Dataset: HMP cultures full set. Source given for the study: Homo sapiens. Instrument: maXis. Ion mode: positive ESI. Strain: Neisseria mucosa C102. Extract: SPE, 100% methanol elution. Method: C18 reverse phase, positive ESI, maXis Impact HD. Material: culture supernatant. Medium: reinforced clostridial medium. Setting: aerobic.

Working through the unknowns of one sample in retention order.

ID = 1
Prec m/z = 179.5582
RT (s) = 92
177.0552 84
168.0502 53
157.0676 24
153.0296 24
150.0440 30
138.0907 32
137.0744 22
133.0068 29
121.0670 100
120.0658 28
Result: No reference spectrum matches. No confident formula.

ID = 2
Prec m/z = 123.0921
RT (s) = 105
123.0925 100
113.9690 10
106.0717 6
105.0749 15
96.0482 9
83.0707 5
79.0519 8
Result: Tentative composition C7H11N2+. This scan alone may not settle the call.

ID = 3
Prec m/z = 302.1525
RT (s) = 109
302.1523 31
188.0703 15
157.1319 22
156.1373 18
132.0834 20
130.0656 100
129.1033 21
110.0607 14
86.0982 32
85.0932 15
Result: Tentative composition C13H24N3O3S+. This ion alone may not settle the call.
Annotated peaks: 302.1523 C13H24N3O3S+ (precursor) | 157.1319 C8H17N2O+ (loss of C5H7NO2S) | 156.1373 C9H18NO+ (loss of C4H6N2O2S) | 132.0834 C6H14NS+ (loss of C7H10N2O3) | 130.0656 C9H8N+ (loss of C4H16N2O3S) | 110.0607 C6H8NO+ (loss of C7H16N2O2S)

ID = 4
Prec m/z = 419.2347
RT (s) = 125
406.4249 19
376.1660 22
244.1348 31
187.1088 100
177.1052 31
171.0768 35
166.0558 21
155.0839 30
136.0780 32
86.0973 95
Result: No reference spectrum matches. No confident formula. By mass alone: 86.0973 C5H12N+. Often a marker: 86.0973 (leucine or isoleucine immonium); isomers are possible.

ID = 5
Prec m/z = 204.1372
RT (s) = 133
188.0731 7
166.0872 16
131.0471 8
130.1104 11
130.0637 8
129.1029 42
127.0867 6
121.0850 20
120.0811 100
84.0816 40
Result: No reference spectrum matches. No confident formula. By mass alone: 84.0816 C5H10N+. Often a marker: 84.0816 (lysine or pipecolate immonium); isomers are possible.

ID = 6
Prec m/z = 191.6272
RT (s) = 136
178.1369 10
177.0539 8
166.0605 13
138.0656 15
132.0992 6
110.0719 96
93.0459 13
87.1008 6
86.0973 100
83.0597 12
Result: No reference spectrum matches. No confident formula.

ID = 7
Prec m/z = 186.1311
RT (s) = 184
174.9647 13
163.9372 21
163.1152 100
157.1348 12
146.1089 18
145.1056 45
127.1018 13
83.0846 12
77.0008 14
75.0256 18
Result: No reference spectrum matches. No confident formula. By mass alone: 83.0846 C6H11+.

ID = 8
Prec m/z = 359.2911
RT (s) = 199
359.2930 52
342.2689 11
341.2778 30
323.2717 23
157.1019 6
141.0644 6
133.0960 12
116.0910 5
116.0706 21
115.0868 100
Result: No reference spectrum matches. Tentative formulas, best first: C19H39N2O4+ 0.90. The first would be C19H38N2O4 as [M+H]+. Under C19H39N2O4+: peaks explained: 341.2778 C19H37N2O3+, 157.1019 C12H13+, 141.0644 C6H9N2O2+, 133.0960 C5H13N2O2+, 116.0706 C5H10NO2+, 115.0868 C5H11N2O+. Neutral losses: H2O to 341.2778.

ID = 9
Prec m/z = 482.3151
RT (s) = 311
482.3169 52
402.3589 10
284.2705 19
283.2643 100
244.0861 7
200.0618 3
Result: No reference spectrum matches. Tentative formulas, best first: C23H48NO7S+ 0.14.

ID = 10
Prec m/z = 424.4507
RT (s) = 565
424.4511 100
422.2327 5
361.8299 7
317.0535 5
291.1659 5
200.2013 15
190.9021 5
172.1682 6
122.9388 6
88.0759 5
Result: Tentative composition C28H58NO+.
